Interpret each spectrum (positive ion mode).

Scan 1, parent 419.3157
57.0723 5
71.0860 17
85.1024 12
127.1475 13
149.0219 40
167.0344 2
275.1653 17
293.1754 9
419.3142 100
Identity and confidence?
[M+H]+ of C26H42O4; probably Diisononyl phthalate, CC(C)CCCCCCOC(=O)c1ccccc1C(=O)OCCCCCCC(C)C or a near isomer. It comes off at 282 s.

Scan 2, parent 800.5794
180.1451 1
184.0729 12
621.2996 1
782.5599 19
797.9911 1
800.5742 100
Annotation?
Tentative composition C44H83NO9P+. This scan alone may not settle the call. It comes off at 281 s.

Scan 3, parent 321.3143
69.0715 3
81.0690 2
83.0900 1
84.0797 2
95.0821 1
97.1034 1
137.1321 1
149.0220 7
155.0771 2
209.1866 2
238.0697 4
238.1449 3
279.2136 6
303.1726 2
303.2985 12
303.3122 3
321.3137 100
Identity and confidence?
Small ions: 137.1321 C10H17+, 84.0797 C5H10N+. It comes off at 272 s.

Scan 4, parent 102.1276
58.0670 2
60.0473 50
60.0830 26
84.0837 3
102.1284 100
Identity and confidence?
Tentative composition C6H16N+. It comes off at 272 s.

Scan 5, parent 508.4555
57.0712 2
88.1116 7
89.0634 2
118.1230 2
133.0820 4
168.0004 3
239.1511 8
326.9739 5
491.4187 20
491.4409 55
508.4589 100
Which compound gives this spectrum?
The ion is C28H62NO6+. This scan alone may not settle the call. It comes off at 273 s.

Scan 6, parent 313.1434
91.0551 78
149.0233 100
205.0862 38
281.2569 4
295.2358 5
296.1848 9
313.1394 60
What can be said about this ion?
Ranked ion formulas (unconfirmed): C19H21O4+ 0.91. Top candidate: [M+H]+ of C19H20O4. Assuming C19H21O4+: main product ions: 205.0862 C12H13O3+, 149.0233 C8H5O3+, 91.0551 C7H7+. It comes off at 274 s.

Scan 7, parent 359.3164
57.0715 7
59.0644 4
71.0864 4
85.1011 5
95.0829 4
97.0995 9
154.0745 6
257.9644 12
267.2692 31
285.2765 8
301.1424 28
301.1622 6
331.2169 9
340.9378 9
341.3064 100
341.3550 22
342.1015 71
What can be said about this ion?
A weak lead: MG 18:0, C21H42O4, [M+H]+. It comes off at 223 s.

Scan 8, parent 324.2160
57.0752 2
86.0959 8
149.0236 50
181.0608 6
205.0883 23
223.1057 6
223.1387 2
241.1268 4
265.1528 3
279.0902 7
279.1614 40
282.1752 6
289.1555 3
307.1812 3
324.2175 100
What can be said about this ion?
Tentative composition C18H30NO4+. This scan alone may not settle the call. It comes off at 259 s.

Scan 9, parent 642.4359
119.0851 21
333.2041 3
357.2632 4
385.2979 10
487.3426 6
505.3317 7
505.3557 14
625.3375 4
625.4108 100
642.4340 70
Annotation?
Losses from the precursor: NH3 to 625.4108. Small ions: 119.0851 C9H11+. It comes off at 278 s.

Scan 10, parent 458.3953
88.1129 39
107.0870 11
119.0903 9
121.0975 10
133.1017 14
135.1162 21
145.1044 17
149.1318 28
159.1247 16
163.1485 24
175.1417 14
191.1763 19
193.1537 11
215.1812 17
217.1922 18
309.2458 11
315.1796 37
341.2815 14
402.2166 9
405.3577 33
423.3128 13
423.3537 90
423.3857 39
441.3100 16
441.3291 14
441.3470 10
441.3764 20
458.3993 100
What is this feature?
The ion is C30H52NO2+. This scan alone may not settle the call. It comes off at 226 s.

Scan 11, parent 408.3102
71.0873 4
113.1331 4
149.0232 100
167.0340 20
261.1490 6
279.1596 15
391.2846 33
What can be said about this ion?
Ion C24H42NO4+, likely [M+NH4]+ of C24H38O4; structure open. Class: Benzene and substituted derivatives. (p = 0.87). It comes off at 245 s.
Peak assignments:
  391.2846 = C24H39O4+ (NH3 lost)
  279.1596 = C16H23O4+
  167.0340 = C8H7O4+
  149.0232 = C8H5O3+
  113.1331 = C8H17+
Ranked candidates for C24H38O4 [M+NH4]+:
  Bis(2-ethylhexyl) terephthalate, CCCCC(CC)COC(=O)c1ccc(C(=O)OCC(CC)CCCC)cc1: 30%
  bis(2-ethylhexyl) benzene-1,3-dicarboxylate, CCCCC(CC)COC(=O)c1cccc(C(=O)OCC(CC)CCCC)c1: 9%
  dioctyl benzene-1,4-dicarboxylate, CCCCCCCCOC(=O)c1ccc(C(=O)OCCCCCCCC)cc1: 6%
  bis(6-methylheptyl) benzene-1,3-dicarboxylate, CC(C)CCCCCOC(=O)c1cccc(C(=O)OCCCCCC(C)C)c1: 4%
  dioctyl benzene-1,3-dicarboxylate, CCCCCCCCOC(=O)c1cccc(C(=O)OCCCCCCCC)c1: 4%
  not listed: 47%

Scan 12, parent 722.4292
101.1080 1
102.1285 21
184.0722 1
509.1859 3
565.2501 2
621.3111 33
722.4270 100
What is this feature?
Small ions: 102.1285 C6H16N+. Ranked ion formulas (unconfirmed): C35H64NO14+ 0.26. It comes off at 281 s.

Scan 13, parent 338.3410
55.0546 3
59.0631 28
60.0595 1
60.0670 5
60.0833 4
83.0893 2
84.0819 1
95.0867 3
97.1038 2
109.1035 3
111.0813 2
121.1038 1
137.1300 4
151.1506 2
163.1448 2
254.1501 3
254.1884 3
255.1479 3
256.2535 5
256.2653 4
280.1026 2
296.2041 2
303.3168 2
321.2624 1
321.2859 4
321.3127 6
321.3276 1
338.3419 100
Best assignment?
Tentative composition C22H44NO+. It comes off at 228 s.

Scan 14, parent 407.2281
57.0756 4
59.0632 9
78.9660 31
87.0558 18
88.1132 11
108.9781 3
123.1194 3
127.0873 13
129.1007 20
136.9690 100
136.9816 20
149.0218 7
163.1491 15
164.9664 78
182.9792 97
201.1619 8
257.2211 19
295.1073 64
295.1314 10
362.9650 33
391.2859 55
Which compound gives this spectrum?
Small ions: 163.1491 C12H19+, 127.0873 C6H11N2O+, 88.1132 C5H14N+, 87.0558 C3H7N2O+. It comes off at 239 s.

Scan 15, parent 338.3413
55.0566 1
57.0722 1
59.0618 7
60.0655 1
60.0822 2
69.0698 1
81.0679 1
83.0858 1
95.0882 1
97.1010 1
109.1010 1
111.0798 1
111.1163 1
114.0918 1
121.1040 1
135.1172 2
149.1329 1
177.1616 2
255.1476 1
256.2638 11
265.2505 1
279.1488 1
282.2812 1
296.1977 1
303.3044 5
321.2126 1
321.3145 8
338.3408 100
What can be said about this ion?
A weak lead: FA 22:1 amide, C22H43NO, [M+H]+. (p = 0.65). It comes off at 251 s.
Peak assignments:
  338.3408 = precursor
  321.3145 = C22H41O+ (NH3 lost)
  303.3044 = C22H39+ (H2O + NH3 lost)
  282.2812 = C18H36NO+ (C4H8 lost)
  256.2638 = C16H34NO+ (C6H10 lost)
  149.1329 = C11H17+
  135.1172 = C10H15+
  114.0918 = C6H12NO+
  111.1163 = C8H15+
  111.0798 = C7H11O+
  109.1010 = C8H13+
  97.1010 = C7H13+
  83.0858 = C6H11+
  69.0698 = C5H9+

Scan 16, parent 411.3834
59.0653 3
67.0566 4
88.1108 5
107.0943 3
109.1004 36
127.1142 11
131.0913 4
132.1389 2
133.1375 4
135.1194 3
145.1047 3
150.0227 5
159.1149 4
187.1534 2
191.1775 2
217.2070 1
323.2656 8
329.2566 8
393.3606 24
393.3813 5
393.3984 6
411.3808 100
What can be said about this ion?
Tentative composition C26H51O3+. This scan alone may not settle the call. It comes off at 277 s.

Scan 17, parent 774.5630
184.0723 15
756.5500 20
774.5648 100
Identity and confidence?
Probably PC 34:2;O, C42H80NO9P, as [M+H]+. (p = 0.75). It comes off at 270 s.
Peak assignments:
  774.5648 = precursor
  756.5500 = C42H79NO8P+ (H2O lost)
  184.0723 = C5H15NO4P+

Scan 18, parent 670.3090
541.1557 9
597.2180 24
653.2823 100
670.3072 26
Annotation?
Losses from the precursor: NH3 to 653.2823. Ranked ion formulas (unconfirmed): C32H48NO14+ 0.39; C36H45N3NaO8+ 0.09. It comes off at 221 s.

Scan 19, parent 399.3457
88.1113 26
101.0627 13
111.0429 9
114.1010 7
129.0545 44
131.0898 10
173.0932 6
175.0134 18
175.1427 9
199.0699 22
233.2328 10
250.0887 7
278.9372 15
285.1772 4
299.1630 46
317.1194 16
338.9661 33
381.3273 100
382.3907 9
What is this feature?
Tentative composition C24H47O4+. This ion alone may not settle the call. It comes off at 239 s.

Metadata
Species: Homo sapiens
Run details: treatment: oleic acid 200 uM; medium: delipidated serum DMEM; material: cultured hepatoma cells; time: 24 h; genotype: non-targeting shRNA control; strain: HuH-7 Lok; method: positive mode QTOF lipidomics
Data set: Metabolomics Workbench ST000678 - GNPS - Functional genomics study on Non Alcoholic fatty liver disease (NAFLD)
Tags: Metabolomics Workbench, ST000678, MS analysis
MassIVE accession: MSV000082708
